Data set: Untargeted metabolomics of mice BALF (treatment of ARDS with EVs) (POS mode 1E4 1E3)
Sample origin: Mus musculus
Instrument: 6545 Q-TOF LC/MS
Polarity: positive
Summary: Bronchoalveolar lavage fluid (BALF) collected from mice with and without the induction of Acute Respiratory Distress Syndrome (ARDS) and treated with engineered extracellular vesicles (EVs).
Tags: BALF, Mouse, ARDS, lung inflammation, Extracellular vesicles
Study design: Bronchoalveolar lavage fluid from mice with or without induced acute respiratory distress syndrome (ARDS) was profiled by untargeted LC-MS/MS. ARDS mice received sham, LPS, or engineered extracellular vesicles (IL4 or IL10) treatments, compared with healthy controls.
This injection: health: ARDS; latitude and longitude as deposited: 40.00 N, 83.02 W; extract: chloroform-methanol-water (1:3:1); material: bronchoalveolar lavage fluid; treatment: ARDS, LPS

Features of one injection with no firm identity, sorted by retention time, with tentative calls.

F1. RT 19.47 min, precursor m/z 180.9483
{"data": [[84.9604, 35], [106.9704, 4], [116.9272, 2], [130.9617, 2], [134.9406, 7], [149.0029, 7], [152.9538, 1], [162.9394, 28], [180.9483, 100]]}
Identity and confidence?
Reads as inorganic or metal-containing ion. A better scan would help confirm this. (p = 0.78)

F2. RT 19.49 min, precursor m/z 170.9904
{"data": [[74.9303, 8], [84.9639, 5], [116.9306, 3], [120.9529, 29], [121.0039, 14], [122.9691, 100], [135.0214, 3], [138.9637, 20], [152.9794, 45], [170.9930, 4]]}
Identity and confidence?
Reads as inorganic or metal-containing ion. (p = 0.80)

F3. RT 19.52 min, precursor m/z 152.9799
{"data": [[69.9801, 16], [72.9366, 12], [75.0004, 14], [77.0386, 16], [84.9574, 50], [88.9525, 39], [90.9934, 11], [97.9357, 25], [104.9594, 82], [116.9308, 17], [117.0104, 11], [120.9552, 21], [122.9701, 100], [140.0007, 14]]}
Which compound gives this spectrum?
Reads as inorganic or metal-containing ion. (p = 0.80)
